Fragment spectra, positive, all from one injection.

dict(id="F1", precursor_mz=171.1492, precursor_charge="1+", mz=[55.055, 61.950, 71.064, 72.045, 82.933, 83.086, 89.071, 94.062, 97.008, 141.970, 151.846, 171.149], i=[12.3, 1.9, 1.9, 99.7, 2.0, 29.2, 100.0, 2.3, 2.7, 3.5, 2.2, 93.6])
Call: C9H19N2O+; most likely C9H18N2O as [M+H]+. No structure assigned. Retention time: 192 s.
Structure candidates for C9H18N2O [M+H]+, most likely first: 0.28 3-Cyclohexyl-1,1-dimethylurea, CN(C)C(=O)NC1CCCCC1; 0.72 something else
Annotated peaks: 171.149 = precursor; 89.071 = C3H9N2O+ (C6H10 lost); 83.086 = C6H11+ (C3H8N2O lost); 72.045 = C3H6NO+ (C6H13N lost); 55.055 = C4H7+

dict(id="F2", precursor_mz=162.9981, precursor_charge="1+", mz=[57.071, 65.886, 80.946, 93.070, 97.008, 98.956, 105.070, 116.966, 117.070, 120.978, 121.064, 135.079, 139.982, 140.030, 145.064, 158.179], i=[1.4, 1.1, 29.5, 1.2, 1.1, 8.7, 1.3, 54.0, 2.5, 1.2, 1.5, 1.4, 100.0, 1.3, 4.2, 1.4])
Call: Likely inorganic or metal-containing ion. Retention time: 224 s.

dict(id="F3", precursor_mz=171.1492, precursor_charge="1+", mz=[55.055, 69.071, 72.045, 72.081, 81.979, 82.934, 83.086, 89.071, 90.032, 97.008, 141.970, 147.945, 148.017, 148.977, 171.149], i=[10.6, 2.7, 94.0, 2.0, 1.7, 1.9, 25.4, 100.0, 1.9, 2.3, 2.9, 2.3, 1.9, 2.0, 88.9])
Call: C9H19N2O+; most likely C9H18N2O as [M+H]+. No structure assigned. Retention time: 233 s.
Structure candidates for C9H18N2O [M+H]+, most likely first: 0.28 3-Cyclohexyl-1,1-dimethylurea, CN(C)C(=O)NC1CCCCC1; 0.72 something else
Annotated peaks: 171.149 = precursor; 89.071 = C3H9N2O+ (C6H10 lost); 83.086 = C6H11+ (C3H8N2O lost); 72.045 = C3H6NO+ (C6H13N lost); 55.055 = C4H7+

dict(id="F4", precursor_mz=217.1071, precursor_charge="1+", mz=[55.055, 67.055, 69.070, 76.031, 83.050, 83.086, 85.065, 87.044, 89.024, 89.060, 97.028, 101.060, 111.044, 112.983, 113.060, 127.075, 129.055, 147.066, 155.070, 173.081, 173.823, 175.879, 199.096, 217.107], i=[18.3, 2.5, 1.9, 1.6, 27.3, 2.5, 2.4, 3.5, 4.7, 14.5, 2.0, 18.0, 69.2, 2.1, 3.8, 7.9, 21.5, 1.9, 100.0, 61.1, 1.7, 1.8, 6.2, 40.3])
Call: Tentatively Lactone G (AA-DEG), O=C1CCCCC(=O)OCCOCCO1 (C10H16O5, [M+H]+). Retention time: 152 s.
Structure candidates for C10H16O5 [M+H]+, most likely first: 0.62 Lactone G (AA-DEG), O=C1CCCCC(=O)OCCOCCO1; 0.38 something else
Annotated peaks: 217.107 = precursor; 199.096 = C10H15O4+ (H2O lost); 173.081 = C8H13O4+ (C2H4O lost); 155.070 = C8H11O3+ (C2H6O2 lost); 129.055 = C6H9O3+ (C4H8O2 lost); 127.075 = C7H11O2+ (C3H6O3 lost); 111.044 = C6H7O2+; 101.060 = C5H9O2+; 89.060 = C4H9O2+; 89.024 = C3H5O3+; 83.050 = C5H7O+; 55.055 = C4H7+

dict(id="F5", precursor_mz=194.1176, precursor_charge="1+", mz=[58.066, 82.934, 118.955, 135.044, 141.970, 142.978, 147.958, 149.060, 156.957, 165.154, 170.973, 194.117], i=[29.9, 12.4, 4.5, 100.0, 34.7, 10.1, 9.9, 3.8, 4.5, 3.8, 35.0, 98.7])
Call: Composition C11H16NO2+; not identified further. This scan alone may not settle the call. Retention time: 226 s.
Annotated peaks: 194.117 = precursor; 135.044 = C8H7O2+ (C3H9N lost); 58.066 = C3H8N+

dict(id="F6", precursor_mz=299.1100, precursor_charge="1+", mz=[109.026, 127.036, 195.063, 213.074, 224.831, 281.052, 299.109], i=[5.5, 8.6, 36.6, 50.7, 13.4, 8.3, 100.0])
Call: Tentatively 3R-[3R-(3R-Hydroxybutyryloxy)-butyryloxy)buteric acid, CC(O)CC(=O)OC(C)CC(=O)OC(C)CC(=O)O (C12H20O7, [M+Na]+). Retention time: 168 s.
Structure candidates for C12H20O7 [M+Na]+, most likely first: 0.70 3R-[3R-(3R-Hydroxybutyryloxy)-butyryloxy)buteric acid, CC(O)CC(=O)OC(C)CC(=O)OC(C)CC(=O)O; 0.30 something else
Annotated peaks: 299.109 = precursor; 213.074 = C8H14NaO5+ (C4H6O2 lost); 195.063 = C8H12NaO4+; 127.036 = C4H8NaO3+; 109.026 = C4H6NaO2+

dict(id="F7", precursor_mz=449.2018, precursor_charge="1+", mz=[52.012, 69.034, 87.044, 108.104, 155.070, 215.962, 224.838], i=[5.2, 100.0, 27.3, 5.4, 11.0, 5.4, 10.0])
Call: [M+H]+ of C20H32O11, probably CC(O)CC(=O)OC(C)CC(=O)OC(C)CC(=O)OC(C)CC(=O)OC(C)CC(=O)O. Likely class: Carboxylic acids and derivatives. Retention time: 236 s.
Structure candidates for C20H32O11 [M+H]+, most likely first: 0.75 CC(O)CC(=O)OC(C)CC(=O)OC(C)CC(=O)OC(C)CC(=O)OC(C)CC(=O)O; 0.25 something else
Annotated peaks: 155.070 = C8H11O3+; 87.044 = C4H7O2+; 69.034 = C4H5O+

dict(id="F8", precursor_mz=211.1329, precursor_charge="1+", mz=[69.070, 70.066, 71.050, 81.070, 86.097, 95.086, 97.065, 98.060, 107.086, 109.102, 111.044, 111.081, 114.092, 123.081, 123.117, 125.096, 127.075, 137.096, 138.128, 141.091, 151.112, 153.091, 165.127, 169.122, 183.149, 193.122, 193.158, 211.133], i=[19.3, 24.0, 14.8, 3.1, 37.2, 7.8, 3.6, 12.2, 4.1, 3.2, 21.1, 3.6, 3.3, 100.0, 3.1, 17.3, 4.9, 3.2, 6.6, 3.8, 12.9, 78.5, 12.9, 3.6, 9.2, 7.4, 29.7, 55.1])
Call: Neutral losses: CH2O2 to 165.127, C2H4O2 to 151.112. Small ions: 151.112 C10H15O+, 138.128 C9H16N+, 125.096 C8H13O+, 123.081 C8H11O+, 111.044 C6H7O2+, 95.086 C7H11+, 86.097 C5H12N+, 69.070 C5H9+. No formula scored well. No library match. Retention time: 220 s.

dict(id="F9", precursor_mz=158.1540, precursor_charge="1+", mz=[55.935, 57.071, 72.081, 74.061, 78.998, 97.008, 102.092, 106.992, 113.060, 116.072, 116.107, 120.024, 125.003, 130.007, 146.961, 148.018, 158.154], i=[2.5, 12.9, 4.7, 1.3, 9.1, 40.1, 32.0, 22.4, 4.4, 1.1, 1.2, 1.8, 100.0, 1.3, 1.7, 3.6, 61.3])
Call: C9H20NO+; most likely C9H19NO as [M+H]+. No structure assigned. Retention time: 258 s.

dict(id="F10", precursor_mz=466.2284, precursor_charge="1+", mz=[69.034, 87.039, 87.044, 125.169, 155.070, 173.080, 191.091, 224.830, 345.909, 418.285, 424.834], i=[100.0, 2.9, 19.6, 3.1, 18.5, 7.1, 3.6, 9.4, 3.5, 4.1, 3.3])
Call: Tentatively CC(O)CC(=O)OC(C)CC(=O)OC(C)CC(=O)OC(C)CC(=O)OC(C)CC(=O)O (C20H32O11, [M+NH4]+). Likely class: Carboxylic acids and derivatives. Retention time: 237 s.
Structure candidates for C20H32O11 [M+NH4]+, most likely first: 0.65 CC(O)CC(=O)OC(C)CC(=O)OC(C)CC(=O)OC(C)CC(=O)OC(C)CC(=O)O; 0.35 something else
Annotated peaks: 173.080 = C8H13O4+; 155.070 = C8H11O3+; 87.044 = C4H7O2+; 69.034 = C4H5O+

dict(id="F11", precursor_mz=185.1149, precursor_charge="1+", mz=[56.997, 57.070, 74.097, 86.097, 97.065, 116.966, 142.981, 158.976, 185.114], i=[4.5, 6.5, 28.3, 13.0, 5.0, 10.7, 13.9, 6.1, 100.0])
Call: Small ions: 57.070 C4H9+. No formula scored well. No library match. Retention time: 157 s.

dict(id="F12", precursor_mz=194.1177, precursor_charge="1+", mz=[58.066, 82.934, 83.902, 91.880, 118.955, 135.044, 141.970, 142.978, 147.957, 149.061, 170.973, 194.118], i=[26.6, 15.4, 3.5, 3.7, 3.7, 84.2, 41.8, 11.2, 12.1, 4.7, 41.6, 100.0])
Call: Composition C11H16NO2+; not identified further. This scan alone may not settle the call. Retention time: 152 s.

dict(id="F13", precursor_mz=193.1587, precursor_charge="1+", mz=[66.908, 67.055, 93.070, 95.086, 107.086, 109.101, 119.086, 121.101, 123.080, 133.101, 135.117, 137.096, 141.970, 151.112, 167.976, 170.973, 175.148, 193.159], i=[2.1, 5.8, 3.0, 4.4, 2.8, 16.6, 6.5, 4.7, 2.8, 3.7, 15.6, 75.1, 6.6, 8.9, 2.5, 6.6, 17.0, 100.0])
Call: C13H21O+; most likely C13H20O as [M+H]+. No structure assigned. Retention time: 236 s.
Structure candidates for C13H20O [M+H]+, most likely first: 0.42 Ionone, CC(=O)C=CC1C(C)=CCCC1(C)C; 0.04 3,5,5-trimethyl-6-(2-methylprop-1-enyl)cyclohex-3-en-1-one, CC(C)=CC1C(=O)CC(C)=CC1(C)C; 0.54 something else
Annotated peaks: 193.159 = precursor; 175.148 = C13H19+ (H2O lost); 151.112 = C10H15O+ (C3H6 lost); 137.096 = C9H13O+ (C4H8 lost); 135.117 = C10H15+ (C3H6O lost); 133.101 = C10H13+ (C3H8O lost); 121.101 = C9H13+ (C4H8O lost); 119.086 = C9H11+ (C4H10O lost); 109.101 = C8H13+ (C5H8O lost); 95.086 = C7H11+ (C6H10O lost); 93.070 = C7H9+; 67.055 = C5H7+

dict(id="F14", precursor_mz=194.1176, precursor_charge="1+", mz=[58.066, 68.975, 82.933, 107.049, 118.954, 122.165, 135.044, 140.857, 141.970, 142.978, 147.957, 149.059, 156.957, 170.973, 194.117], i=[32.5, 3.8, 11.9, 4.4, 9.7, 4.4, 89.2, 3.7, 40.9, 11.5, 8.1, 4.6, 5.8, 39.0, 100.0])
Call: C11H16NO2+; most likely C11H15NO2 as [M+H]+. No structure assigned. This scan alone may not settle the call. Retention time: 183 s.
Structure candidates for C11H15NO2 [M+H]+, most likely first: 0.32 2-phenyl-2-(propylamino)acetic acid, CCCNC(C(=O)O)c1ccccc1; 0.68 something else
Annotated peaks: 194.117 = precursor; 149.059 = C9H9O2+ (C2H7N lost); 135.044 = C8H7O2+ (C3H9N lost); 107.049 = C7H7O+ (C4H9NO lost); 58.066 = C3H8N+

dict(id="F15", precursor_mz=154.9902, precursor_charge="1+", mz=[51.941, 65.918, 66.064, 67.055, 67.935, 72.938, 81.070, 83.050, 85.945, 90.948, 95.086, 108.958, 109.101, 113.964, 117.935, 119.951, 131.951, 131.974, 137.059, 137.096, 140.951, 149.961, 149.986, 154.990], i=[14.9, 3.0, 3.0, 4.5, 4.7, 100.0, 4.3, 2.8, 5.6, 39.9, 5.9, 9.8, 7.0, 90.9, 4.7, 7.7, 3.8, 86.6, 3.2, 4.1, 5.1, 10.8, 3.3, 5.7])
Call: Likely inorganic or metal-containing ion. Retention time: 214 s.

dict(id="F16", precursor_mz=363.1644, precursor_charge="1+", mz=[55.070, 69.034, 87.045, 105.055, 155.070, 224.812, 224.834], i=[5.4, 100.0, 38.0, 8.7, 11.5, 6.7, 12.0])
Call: Tentatively CC(O)CC(=O)OC(C)CC(=O)OC(C)CC(=O)OC(C)CC(=O)O (C16H26O9, [M+H]+). Likely class: Carboxylic acids and derivatives. Retention time: 205 s.
Structure candidates for C16H26O9 [M+H]+, most likely first: 0.55 CC(O)CC(=O)OC(C)CC(=O)OC(C)CC(=O)OC(C)CC(=O)O; 0.45 something else
Annotated peaks: 155.070 = C8H11O3+; 105.055 = C4H9O3+; 87.045 = C4H7O2+; 69.034 = C4H5O+

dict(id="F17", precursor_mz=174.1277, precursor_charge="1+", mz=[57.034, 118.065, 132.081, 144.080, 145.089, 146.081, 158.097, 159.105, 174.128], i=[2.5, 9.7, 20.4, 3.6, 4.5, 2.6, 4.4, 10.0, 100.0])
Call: [M+H]+ of C12H15N, probably 2,2,4-Trimethyl-1,2-dihydroquinoline, CC1=CC(C)(C)Nc2ccccc21. Retention time: 162 s.
Structure candidates for C12H15N [M+H]+, most likely first: 0.70 2,2,4-Trimethyl-1,2-dihydroquinoline, CC1=CC(C)(C)Nc2ccccc21; 0.30 something else
Annotated peaks: 174.128 = precursor; 159.105 = C11H13N+•; 158.097 = C11H12N+ (CH4 lost); 145.089 = C10H11N+•; 144.080 = C10H10N+ (C2H6 lost); 132.081 = C9H10N+ (C3H6 lost); 118.065 = C8H8N+ (C4H8 lost)

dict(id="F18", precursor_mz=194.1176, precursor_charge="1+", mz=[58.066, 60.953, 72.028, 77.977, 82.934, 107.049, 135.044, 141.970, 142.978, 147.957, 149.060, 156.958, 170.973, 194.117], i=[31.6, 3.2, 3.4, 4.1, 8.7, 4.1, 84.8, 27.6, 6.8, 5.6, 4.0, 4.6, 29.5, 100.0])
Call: Composition C11H16NO2+; not identified further. This scan alone may not settle the call. Retention time: 250 s.
Annotated peaks: 194.117 = precursor; 149.060 = C9H9O2+ (C2H7N lost); 135.044 = C8H7O2+ (C3H9N lost); 107.049 = C7H7O+ (C4H9NO lost); 58.066 = C3H8N+

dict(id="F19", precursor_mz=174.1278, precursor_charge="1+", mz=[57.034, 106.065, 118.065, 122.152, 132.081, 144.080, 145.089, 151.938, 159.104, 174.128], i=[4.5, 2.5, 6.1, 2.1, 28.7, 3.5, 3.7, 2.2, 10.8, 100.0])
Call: [M+H]+ of C12H15N, probably 2,2,4-Trimethyl-1,2-dihydroquinoline, CC1=CC(C)(C)Nc2ccccc21. Retention time: 188 s.
Structure candidates for C12H15N [M+H]+, most likely first: 0.74 2,2,4-Trimethyl-1,2-dihydroquinoline, CC1=CC(C)(C)Nc2ccccc21; 0.26 something else
Annotated peaks: 174.128 = precursor; 159.104 = C11H13N+•; 145.089 = C10H11N+•; 144.080 = C10H10N+ (C2H6 lost); 132.081 = C9H10N+ (C3H6 lost); 118.065 = C8H8N+ (C4H8 lost); 106.065 = C7H8N+ (C5H8 lost)

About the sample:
Source: Escherichia coli
Instrument: Q Exactive HF
Preparation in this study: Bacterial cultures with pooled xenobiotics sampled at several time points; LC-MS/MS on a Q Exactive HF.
Time: time point 1
Method: Q Exactive HF
Treatment: control (no xenobiotics)
Title: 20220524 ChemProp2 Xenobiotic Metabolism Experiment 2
